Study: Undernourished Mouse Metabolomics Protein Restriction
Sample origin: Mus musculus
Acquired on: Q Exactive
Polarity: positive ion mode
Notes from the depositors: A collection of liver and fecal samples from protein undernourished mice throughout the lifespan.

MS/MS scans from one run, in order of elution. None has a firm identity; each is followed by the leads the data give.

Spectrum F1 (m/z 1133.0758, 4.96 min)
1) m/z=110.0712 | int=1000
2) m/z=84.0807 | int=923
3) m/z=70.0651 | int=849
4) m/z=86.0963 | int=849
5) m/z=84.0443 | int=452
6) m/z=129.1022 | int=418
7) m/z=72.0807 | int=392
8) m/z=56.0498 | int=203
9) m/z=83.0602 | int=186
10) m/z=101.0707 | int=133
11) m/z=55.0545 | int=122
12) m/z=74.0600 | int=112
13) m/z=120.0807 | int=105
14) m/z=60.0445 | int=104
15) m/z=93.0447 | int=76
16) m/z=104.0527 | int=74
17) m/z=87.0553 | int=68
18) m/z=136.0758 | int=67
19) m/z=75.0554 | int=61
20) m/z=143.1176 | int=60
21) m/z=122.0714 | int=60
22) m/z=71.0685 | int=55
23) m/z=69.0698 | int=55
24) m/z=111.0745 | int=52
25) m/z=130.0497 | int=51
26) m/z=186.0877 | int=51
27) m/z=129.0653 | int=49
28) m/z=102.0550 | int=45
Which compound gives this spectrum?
By mass alone: 136.0758 C8H10NO+, 130.0497 C5H8NO3+, 129.1022 C6H13N2O+, 120.0807 C8H10N+, 110.0712 C5H8N3+, 101.0707 C4H9N2O+, 93.0447 C5H5N2+, 87.0553 C3H7N2O+, 86.0963 C5H12N+, 84.0807 C5H10N+, 84.0443 C4H6NO+, 83.0602 C4H7N2+, 75.0554 C2H7N2O+, 74.0600 C3H8NO+, 72.0807 C4H10N+, 70.0651 C4H8N+, 69.0698 C5H9+, 60.0445 C2H6NO+, 56.0498 C3H6N+, 55.0545 C4H7+. Often a marker: 110.0712 (histidine immonium), 86.0963 (leucine or isoleucine immonium), 84.0807 (lysine or pipecolate immonium); isomers are possible.

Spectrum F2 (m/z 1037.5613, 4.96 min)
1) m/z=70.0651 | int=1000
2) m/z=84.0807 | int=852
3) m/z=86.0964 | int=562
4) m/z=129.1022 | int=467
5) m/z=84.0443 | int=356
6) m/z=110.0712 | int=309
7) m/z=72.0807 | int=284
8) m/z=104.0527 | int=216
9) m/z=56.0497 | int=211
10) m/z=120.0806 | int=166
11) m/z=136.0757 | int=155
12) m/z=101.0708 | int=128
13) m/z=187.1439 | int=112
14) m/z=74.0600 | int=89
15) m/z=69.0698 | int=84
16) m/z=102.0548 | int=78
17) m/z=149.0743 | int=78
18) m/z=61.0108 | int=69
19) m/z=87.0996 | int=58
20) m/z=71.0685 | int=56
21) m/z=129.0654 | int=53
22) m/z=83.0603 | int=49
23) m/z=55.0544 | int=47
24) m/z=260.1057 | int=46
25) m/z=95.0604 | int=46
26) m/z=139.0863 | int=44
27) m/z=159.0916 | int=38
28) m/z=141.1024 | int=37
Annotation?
By mass alone: 136.0757 C8H10NO+, 129.1022 C6H13N2O+, 129.0654 C5H9N2O2+, 120.0806 C8H10N+, 110.0712 C5H8N3+, 102.0548 C4H8NO2+, 101.0708 C4H9N2O+, 86.0964 C5H12N+, 84.0807 C5H10N+, 84.0443 C4H6NO+, 74.0600 C3H8NO+, 72.0807 C4H10N+, 70.0651 C4H8N+, 69.0698 C5H9+, 56.0497 C3H6N+. Often a marker: 136.0757 (tyrosine immonium), 120.0806 (phenylalanine immonium), 110.0712 (histidine immonium); isomers are possible.

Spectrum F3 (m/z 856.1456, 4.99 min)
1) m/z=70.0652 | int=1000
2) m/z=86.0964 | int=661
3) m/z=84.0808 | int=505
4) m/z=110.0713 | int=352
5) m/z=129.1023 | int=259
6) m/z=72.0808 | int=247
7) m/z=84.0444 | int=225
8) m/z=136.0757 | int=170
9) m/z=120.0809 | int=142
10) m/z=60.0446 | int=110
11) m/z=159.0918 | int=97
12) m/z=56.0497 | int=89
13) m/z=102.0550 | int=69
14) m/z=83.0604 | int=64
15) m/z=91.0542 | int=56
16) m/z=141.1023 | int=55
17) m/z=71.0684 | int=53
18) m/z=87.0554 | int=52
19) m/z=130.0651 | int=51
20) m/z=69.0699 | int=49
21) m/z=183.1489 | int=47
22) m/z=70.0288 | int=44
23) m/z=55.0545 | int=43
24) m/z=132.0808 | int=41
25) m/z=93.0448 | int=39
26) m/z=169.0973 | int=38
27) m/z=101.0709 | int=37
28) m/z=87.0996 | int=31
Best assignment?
By mass alone: 159.0918 C10H11N2+, 141.1023 C7H13N2O+, 136.0757 C8H10NO+, 130.0651 C9H8N+, 129.1023 C6H13N2O+, 120.0809 C8H10N+, 110.0713 C5H8N3+, 102.0550 C4H8NO2+, 91.0542 C7H7+, 87.0554 C3H7N2O+, 86.0964 C5H12N+, 84.0808 C5H10N+, 84.0444 C4H6NO+, 83.0604 C4H7N2+, 72.0808 C4H10N+, 70.0652 C4H8N+, 60.0446 C2H6NO+, 56.0497 C3H6N+. Often a marker: 136.0757 (tyrosine immonium), 110.0713 (histidine immonium), 86.0964 (leucine or isoleucine immonium); isomers are possible.

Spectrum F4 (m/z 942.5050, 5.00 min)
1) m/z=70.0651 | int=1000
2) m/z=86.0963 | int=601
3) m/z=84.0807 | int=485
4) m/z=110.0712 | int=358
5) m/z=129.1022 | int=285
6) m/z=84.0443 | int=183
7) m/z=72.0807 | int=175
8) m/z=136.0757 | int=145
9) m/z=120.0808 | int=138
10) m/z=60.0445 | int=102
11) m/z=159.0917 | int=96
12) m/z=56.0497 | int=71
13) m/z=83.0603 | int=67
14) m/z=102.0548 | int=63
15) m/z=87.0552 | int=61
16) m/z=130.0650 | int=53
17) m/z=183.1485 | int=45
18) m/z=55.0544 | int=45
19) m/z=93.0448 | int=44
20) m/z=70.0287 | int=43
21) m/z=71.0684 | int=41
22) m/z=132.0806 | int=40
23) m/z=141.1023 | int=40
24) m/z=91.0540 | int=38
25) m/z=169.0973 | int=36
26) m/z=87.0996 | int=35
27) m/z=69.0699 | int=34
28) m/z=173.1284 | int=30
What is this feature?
By mass alone: 159.0917 C10H11N2+, 136.0757 C8H10NO+, 130.0650 C9H8N+, 129.1022 C6H13N2O+, 120.0808 C8H10N+, 110.0712 C5H8N3+, 102.0548 C4H8NO2+, 87.0552 C3H7N2O+, 86.0963 C5H12N+, 84.0807 C5H10N+, 84.0443 C4H6NO+, 83.0603 C4H7N2+, 72.0807 C4H10N+, 70.0651 C4H8N+, 60.0445 C2H6NO+, 56.0497 C3H6N+. Often a marker: 110.0712 (histidine immonium), 86.0963 (leucine or isoleucine immonium), 84.0807 (lysine or pipecolate immonium); isomers are possible.

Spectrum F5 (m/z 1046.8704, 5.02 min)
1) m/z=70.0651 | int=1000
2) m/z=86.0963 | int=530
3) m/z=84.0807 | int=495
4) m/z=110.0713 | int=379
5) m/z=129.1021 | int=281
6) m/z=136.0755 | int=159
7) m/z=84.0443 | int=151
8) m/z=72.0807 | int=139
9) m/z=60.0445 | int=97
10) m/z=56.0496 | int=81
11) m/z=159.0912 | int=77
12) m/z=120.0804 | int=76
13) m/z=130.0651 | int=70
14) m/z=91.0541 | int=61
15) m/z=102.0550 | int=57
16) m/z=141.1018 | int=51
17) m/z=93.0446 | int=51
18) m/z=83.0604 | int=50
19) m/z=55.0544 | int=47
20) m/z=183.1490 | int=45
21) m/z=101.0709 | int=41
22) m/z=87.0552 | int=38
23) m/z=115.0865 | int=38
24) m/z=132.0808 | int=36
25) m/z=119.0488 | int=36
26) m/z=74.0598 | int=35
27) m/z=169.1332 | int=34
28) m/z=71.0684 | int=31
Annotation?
By mass alone: 159.0912 C10H11N2+, 136.0755 C8H10NO+, 130.0651 C9H8N+, 129.1021 C6H13N2O+, 120.0804 C8H10N+, 110.0713 C5H8N3+, 102.0550 C4H8NO2+, 93.0446 C5H5N2+, 91.0541 C7H7+, 86.0963 C5H12N+, 84.0807 C5H10N+, 84.0443 C4H6NO+, 72.0807 C4H10N+, 70.0651 C4H8N+, 60.0445 C2H6NO+, 56.0496 C3H6N+. Often a marker: 136.0755 (tyrosine immonium), 110.0713 (histidine immonium), 86.0963 (leucine or isoleucine immonium); isomers are possible.

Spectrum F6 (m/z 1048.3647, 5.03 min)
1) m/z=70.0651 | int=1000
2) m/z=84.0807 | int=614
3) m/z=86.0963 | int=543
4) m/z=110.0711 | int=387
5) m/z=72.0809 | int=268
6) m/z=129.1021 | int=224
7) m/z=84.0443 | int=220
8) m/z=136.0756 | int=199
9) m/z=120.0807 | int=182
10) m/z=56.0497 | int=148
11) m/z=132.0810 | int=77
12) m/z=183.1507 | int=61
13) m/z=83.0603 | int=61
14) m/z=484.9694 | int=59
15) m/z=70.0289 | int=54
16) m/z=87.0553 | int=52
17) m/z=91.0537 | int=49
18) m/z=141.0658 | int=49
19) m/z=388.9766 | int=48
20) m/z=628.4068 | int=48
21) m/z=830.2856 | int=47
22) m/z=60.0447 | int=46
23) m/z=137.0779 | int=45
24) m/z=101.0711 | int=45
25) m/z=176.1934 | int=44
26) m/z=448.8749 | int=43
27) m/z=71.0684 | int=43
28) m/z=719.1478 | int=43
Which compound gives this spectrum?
By mass alone: 136.0756 C8H10NO+, 132.0810 C9H10N+, 129.1021 C6H13N2O+, 120.0807 C8H10N+, 110.0711 C5H8N3+, 87.0553 C3H7N2O+, 86.0963 C5H12N+, 84.0807 C5H10N+, 84.0443 C4H6NO+, 83.0603 C4H7N2+, 72.0809 C4H10N+, 70.0651 C4H8N+, 70.0289 C3H4NO+, 56.0497 C3H6N+. Often a marker: 136.0756 (tyrosine immonium), 120.0807 (phenylalanine immonium), 110.0711 (histidine immonium); isomers are possible.

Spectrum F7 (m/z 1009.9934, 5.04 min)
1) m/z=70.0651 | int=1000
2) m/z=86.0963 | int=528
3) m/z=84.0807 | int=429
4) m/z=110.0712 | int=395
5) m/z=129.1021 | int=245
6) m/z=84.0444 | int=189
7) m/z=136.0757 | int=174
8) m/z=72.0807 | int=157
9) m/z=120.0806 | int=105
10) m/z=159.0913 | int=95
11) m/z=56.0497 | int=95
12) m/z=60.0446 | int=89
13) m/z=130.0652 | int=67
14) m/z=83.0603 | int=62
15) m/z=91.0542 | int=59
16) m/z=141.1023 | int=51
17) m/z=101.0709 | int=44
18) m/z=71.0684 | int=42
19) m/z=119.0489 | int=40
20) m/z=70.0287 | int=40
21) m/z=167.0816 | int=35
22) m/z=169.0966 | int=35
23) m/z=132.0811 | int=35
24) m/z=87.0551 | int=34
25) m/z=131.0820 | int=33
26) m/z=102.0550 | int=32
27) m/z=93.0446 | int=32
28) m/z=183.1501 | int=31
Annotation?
By mass alone: 159.0913 C10H11N2+, 141.1023 C7H13N2O+, 136.0757 C8H10NO+, 130.0652 C9H8N+, 129.1021 C6H13N2O+, 120.0806 C8H10N+, 110.0712 C5H8N3+, 91.0542 C7H7+, 86.0963 C5H12N+, 84.0807 C5H10N+, 84.0444 C4H6NO+, 83.0603 C4H7N2+, 72.0807 C4H10N+, 70.0651 C4H8N+, 60.0446 C2H6NO+, 56.0497 C3H6N+. Often a marker: 136.0757 (tyrosine immonium), 110.0712 (histidine immonium), 86.0963 (leucine or isoleucine immonium); isomers are possible.

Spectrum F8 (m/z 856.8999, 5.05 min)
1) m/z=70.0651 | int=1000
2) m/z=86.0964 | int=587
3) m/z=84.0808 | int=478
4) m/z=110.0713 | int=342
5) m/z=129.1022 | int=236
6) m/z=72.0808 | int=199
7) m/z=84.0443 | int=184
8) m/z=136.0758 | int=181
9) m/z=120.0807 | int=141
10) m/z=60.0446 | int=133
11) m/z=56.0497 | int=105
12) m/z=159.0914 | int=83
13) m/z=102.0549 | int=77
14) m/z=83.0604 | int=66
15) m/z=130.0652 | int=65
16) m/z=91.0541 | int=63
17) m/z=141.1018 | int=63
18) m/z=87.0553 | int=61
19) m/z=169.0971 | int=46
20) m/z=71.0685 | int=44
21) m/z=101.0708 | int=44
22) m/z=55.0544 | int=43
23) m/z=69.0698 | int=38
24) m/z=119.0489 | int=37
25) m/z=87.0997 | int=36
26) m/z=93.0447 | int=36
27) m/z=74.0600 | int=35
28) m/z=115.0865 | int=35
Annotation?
By mass alone: 159.0914 C10H11N2+, 136.0758 C8H10NO+, 130.0652 C9H8N+, 129.1022 C6H13N2O+, 120.0807 C8H10N+, 110.0713 C5H8N3+, 102.0549 C4H8NO2+, 91.0541 C7H7+, 87.0553 C3H7N2O+, 86.0964 C5H12N+, 84.0808 C5H10N+, 84.0443 C4H6NO+, 83.0604 C4H7N2+, 72.0808 C4H10N+, 70.0651 C4H8N+, 60.0446 C2H6NO+, 56.0497 C3H6N+. Often a marker: 136.0758 (tyrosine immonium), 110.0713 (histidine immonium), 86.0964 (leucine or isoleucine immonium); isomers are possible.

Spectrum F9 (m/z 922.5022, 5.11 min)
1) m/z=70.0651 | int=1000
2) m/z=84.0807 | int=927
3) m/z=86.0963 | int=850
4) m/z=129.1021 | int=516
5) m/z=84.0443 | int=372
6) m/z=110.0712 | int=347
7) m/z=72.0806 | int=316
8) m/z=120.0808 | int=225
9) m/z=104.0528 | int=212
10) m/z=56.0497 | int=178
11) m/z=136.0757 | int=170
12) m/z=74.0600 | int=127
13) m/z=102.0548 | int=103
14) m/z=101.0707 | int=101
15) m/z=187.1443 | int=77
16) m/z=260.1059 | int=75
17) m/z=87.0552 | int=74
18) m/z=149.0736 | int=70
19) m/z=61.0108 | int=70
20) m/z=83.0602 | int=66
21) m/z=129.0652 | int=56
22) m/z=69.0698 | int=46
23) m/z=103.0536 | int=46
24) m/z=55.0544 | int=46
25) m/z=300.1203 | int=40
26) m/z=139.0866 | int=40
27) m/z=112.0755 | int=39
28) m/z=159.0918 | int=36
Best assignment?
By mass alone: 136.0757 C8H10NO+, 129.1021 C6H13N2O+, 129.0652 C5H9N2O2+, 120.0808 C8H10N+, 110.0712 C5H8N3+, 102.0548 C4H8NO2+, 101.0707 C4H9N2O+, 87.0552 C3H7N2O+, 86.0963 C5H12N+, 84.0807 C5H10N+, 84.0443 C4H6NO+, 83.0602 C4H7N2+, 74.0600 C3H8NO+, 72.0806 C4H10N+, 70.0651 C4H8N+, 56.0497 C3H6N+. Often a marker: 136.0757 (tyrosine immonium), 120.0808 (phenylalanine immonium), 110.0712 (histidine immonium); isomers are possible.

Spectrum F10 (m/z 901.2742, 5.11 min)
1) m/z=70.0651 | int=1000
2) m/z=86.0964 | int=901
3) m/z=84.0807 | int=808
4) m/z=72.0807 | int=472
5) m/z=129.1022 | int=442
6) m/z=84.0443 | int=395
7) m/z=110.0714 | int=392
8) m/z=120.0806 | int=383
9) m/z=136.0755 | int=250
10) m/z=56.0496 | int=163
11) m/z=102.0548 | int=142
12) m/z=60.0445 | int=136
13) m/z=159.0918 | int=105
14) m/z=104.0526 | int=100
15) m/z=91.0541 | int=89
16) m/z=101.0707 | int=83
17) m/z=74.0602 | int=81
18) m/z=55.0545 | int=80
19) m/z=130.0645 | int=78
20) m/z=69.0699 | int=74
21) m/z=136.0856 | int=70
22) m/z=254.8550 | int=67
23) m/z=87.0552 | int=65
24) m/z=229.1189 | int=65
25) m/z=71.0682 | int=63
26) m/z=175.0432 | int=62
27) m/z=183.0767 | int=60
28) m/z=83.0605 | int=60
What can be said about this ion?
By mass alone: 159.0918 C10H11N2+, 136.0755 C8H10NO+, 130.0645 C9H8N+, 129.1022 C6H13N2O+, 120.0806 C8H10N+, 110.0714 C5H8N3+, 102.0548 C4H8NO2+, 101.0707 C4H9N2O+, 91.0541 C7H7+, 87.0552 C3H7N2O+, 86.0964 C5H12N+, 84.0807 C5H10N+, 84.0443 C4H6NO+, 83.0605 C4H7N2+, 74.0602 C3H8NO+, 72.0807 C4H10N+, 70.0651 C4H8N+, 69.0699 C5H9+, 60.0445 C2H6NO+, 56.0496 C3H6N+, 55.0545 C4H7+. Often a marker: 136.0755 (tyrosine immonium), 120.0806 (phenylalanine immonium), 110.0714 (histidine immonium); isomers are possible.

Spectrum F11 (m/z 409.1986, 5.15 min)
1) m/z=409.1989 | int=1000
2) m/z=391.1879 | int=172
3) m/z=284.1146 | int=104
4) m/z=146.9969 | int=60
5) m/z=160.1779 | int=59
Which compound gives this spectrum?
The ion is C20H34KO6+. This ion alone may not settle the call.

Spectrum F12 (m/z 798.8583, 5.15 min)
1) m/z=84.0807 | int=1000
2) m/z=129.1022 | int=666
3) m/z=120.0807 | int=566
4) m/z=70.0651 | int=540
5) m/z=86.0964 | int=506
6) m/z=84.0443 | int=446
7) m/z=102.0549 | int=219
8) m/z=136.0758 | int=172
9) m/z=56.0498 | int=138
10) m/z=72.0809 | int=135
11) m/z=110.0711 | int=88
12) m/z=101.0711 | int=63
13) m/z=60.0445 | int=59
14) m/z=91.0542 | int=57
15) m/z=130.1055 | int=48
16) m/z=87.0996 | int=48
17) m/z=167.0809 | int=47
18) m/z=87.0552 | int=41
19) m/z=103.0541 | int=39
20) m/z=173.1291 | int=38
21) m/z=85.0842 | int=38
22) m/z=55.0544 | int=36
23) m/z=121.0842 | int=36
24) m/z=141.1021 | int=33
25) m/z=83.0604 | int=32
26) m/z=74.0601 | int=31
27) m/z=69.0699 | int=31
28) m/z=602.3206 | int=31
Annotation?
By mass alone: 136.0758 C8H10NO+, 129.1022 C6H13N2O+, 120.0807 C8H10N+, 110.0711 C5H8N3+, 102.0549 C4H8NO2+, 101.0711 C4H9N2O+, 91.0542 C7H7+, 86.0964 C5H12N+, 84.0807 C5H10N+, 84.0443 C4H6NO+, 72.0809 C4H10N+, 70.0651 C4H8N+, 60.0445 C2H6NO+, 56.0498 C3H6N+. Often a marker: 136.0758 (tyrosine immonium), 120.0807 (phenylalanine immonium), 86.0964 (leucine or isoleucine immonium); isomers are possible.

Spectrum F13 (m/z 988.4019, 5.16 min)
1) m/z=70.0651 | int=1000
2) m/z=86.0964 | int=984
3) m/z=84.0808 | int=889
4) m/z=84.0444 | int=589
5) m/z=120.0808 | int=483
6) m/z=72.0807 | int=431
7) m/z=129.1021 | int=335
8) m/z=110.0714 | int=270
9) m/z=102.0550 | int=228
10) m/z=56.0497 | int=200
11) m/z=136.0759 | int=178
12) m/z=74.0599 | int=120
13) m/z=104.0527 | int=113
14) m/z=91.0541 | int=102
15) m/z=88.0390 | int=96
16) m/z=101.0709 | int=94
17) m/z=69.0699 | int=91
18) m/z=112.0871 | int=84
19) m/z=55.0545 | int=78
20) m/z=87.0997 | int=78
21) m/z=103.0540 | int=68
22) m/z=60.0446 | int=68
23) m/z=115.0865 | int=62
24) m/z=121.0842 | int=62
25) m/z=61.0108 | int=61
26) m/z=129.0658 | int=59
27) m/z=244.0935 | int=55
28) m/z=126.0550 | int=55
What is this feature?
By mass alone: 136.0759 C8H10NO+, 129.1021 C6H13N2O+, 129.0658 C5H9N2O2+, 126.0550 C6H8NO2+, 120.0808 C8H10N+, 115.0865 C5H11N2O+, 103.0540 C8H7+, 102.0550 C4H8NO2+, 101.0709 C4H9N2O+, 91.0541 C7H7+, 88.0390 C3H6NO2+, 86.0964 C5H12N+, 84.0808 C5H10N+, 84.0444 C4H6NO+, 74.0599 C3H8NO+, 72.0807 C4H10N+, 70.0651 C4H8N+, 69.0699 C5H9+, 60.0446 C2H6NO+, 56.0497 C3H6N+, 55.0545 C4H7+. Often a marker: 136.0759 (tyrosine immonium), 120.0808 (phenylalanine immonium), 86.0964 (leucine or isoleucine immonium); isomers are possible.

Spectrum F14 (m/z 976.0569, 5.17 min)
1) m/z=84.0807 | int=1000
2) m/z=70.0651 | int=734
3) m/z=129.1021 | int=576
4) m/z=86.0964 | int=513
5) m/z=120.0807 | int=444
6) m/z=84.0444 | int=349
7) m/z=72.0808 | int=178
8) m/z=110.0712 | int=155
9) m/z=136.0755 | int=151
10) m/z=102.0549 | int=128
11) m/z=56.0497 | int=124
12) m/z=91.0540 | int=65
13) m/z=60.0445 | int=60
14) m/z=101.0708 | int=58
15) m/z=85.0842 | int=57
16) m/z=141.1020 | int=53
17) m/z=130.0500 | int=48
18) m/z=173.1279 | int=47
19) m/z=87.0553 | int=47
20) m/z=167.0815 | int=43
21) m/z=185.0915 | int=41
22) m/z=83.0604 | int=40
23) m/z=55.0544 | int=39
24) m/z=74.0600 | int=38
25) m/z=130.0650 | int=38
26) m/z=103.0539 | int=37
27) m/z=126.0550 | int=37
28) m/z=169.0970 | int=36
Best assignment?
By mass alone: 141.1020 C7H13N2O+, 136.0755 C8H10NO+, 129.1021 C6H13N2O+, 120.0807 C8H10N+, 110.0712 C5H8N3+, 102.0549 C4H8NO2+, 101.0708 C4H9N2O+, 91.0540 C7H7+, 86.0964 C5H12N+, 84.0807 C5H10N+, 84.0444 C4H6NO+, 72.0808 C4H10N+, 70.0651 C4H8N+, 60.0445 C2H6NO+, 56.0497 C3H6N+. Often a marker: 136.0755 (tyrosine immonium), 120.0807 (phenylalanine immonium), 110.0712 (histidine immonium); isomers are possible.

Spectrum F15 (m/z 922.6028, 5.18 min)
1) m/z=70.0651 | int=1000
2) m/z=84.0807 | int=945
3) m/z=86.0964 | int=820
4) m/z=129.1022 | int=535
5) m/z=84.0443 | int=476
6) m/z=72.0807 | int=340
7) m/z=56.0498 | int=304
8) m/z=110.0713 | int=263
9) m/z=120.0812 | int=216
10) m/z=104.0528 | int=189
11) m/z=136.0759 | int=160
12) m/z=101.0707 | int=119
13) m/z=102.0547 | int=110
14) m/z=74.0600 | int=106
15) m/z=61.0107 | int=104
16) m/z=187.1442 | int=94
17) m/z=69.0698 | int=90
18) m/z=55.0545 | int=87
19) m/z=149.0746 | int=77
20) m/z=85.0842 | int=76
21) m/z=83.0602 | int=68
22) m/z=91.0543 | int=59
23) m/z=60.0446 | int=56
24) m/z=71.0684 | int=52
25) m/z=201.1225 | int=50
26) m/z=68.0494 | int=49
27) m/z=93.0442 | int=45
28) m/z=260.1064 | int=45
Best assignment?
By mass alone: 136.0759 C8H10NO+, 129.1022 C6H13N2O+, 120.0812 C8H10N+, 110.0713 C5H8N3+, 102.0547 C4H8NO2+, 101.0707 C4H9N2O+, 91.0543 C7H7+, 86.0964 C5H12N+, 84.0807 C5H10N+, 84.0443 C4H6NO+, 83.0602 C4H7N2+, 74.0600 C3H8NO+, 72.0807 C4H10N+, 70.0651 C4H8N+, 69.0698 C5H9+, 60.0446 C2H6NO+, 56.0498 C3H6N+, 55.0545 C4H7+. Often a marker: 136.0759 (tyrosine immonium), 120.0812 (phenylalanine immonium), 110.0713 (histidine immonium); isomers are possible.

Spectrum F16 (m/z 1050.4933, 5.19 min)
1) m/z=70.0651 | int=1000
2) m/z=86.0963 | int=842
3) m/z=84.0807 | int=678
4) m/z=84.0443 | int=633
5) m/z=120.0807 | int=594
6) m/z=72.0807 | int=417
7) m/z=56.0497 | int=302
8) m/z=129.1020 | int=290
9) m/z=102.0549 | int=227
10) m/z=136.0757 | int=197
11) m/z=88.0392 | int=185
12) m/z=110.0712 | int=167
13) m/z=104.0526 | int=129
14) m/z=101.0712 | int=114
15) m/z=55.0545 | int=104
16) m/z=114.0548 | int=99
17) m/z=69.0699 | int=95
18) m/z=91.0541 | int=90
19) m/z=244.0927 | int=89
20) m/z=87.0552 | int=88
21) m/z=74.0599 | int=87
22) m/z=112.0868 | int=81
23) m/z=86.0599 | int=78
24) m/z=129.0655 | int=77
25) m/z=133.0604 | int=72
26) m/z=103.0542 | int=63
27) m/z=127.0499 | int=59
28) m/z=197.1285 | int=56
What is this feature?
By mass alone: 136.0757 C8H10NO+, 129.1020 C6H13N2O+, 129.0655 C5H9N2O2+, 127.0499 C5H7N2O2+, 120.0807 C8H10N+, 114.0548 C5H8NO2+, 112.0868 C5H10N3+, 110.0712 C5H8N3+, 103.0542 C8H7+, 102.0549 C4H8NO2+, 101.0712 C4H9N2O+, 91.0541 C7H7+, 88.0392 C3H6NO2+, 87.0552 C3H7N2O+, 86.0963 C5H12N+, 86.0599 C4H8NO+, 84.0807 C5H10N+, 84.0443 C4H6NO+, 74.0599 C3H8NO+, 72.0807 C4H10N+, 70.0651 C4H8N+, 69.0699 C5H9+, 56.0497 C3H6N+, 55.0545 C4H7+. Often a marker: 136.0757 (tyrosine immonium), 120.0807 (phenylalanine immonium), 110.0712 (histidine immonium); isomers are possible.

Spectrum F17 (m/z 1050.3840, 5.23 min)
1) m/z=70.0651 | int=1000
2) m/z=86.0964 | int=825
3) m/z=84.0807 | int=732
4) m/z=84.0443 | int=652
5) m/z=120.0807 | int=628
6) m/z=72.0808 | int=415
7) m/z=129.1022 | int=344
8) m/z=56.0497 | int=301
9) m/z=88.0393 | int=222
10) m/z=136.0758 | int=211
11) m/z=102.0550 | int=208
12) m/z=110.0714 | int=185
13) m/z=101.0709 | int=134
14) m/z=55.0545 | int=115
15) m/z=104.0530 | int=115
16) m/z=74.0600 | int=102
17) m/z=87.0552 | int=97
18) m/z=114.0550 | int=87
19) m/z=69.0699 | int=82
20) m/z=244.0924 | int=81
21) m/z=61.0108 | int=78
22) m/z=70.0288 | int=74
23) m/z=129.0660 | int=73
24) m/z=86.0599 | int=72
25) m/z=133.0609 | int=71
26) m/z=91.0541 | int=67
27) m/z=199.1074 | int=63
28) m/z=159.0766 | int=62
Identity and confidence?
By mass alone: 159.0766 C6H11N2O3+, 136.0758 C8H10NO+, 129.1022 C6H13N2O+, 129.0660 C5H9N2O2+, 120.0807 C8H10N+, 114.0550 C5H8NO2+, 102.0550 C4H8NO2+, 101.0709 C4H9N2O+, 91.0541 C7H7+, 88.0393 C3H6NO2+, 87.0552 C3H7N2O+, 86.0964 C5H12N+, 86.0599 C4H8NO+, 84.0807 C5H10N+, 84.0443 C4H6NO+, 74.0600 C3H8NO+, 72.0808 C4H10N+, 70.0651 C4H8N+, 70.0288 C3H4NO+, 69.0699 C5H9+, 56.0497 C3H6N+, 55.0545 C4H7+. Often a marker: 136.0758 (tyrosine immonium), 120.0807 (phenylalanine immonium), 86.0964 (leucine or isoleucine immonium); isomers are possible.

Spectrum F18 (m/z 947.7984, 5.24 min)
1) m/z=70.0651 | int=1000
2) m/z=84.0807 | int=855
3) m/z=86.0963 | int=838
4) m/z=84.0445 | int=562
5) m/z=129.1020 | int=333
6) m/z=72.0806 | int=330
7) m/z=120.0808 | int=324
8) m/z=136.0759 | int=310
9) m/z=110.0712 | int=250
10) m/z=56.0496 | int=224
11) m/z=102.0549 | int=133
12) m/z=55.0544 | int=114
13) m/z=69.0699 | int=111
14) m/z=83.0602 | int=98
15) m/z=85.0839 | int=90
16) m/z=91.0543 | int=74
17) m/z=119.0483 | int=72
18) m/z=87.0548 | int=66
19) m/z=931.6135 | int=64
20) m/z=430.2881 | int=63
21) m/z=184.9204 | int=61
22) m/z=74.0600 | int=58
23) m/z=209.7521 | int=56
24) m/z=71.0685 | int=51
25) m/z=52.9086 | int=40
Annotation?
By mass alone: 136.0759 C8H10NO+, 120.0808 C8H10N+, 110.0712 C5H8N3+, 102.0549 C4H8NO2+, 91.0543 C7H7+, 87.0548 C3H7N2O+, 86.0963 C5H12N+, 84.0807 C5H10N+, 84.0445 C4H6NO+, 83.0602 C4H7N2+, 74.0600 C3H8NO+, 72.0806 C4H10N+, 70.0651 C4H8N+, 69.0699 C5H9+, 56.0496 C3H6N+, 55.0544 C4H7+. Often a marker: 136.0759 (tyrosine immonium), 120.0808 (phenylalanine immonium), 110.0712 (histidine immonium); isomers are possible.

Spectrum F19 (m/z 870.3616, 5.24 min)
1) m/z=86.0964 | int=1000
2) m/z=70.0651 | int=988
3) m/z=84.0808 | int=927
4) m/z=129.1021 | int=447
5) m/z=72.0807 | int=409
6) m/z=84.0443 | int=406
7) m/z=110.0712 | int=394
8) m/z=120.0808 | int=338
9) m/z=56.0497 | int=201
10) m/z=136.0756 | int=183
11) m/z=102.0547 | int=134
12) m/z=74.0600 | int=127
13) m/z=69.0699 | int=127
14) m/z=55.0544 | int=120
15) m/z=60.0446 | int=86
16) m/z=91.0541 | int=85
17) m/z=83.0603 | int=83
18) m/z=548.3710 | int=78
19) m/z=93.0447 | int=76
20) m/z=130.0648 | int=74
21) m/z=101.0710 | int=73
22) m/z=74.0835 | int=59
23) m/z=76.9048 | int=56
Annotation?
By mass alone: 136.0756 C8H10NO+, 130.0648 C9H8N+, 129.1021 C6H13N2O+, 120.0808 C8H10N+, 110.0712 C5H8N3+, 102.0547 C4H8NO2+, 101.0710 C4H9N2O+, 93.0447 C5H5N2+, 91.0541 C7H7+, 86.0964 C5H12N+, 84.0808 C5H10N+, 84.0443 C4H6NO+, 83.0603 C4H7N2+, 74.0600 C3H8NO+, 72.0807 C4H10N+, 70.0651 C4H8N+, 69.0699 C5H9+, 60.0446 C2H6NO+, 56.0497 C3H6N+, 55.0544 C4H7+. Often a marker: 136.0756 (tyrosine immonium), 120.0808 (phenylalanine immonium), 110.0712 (histidine immonium); isomers are possible.
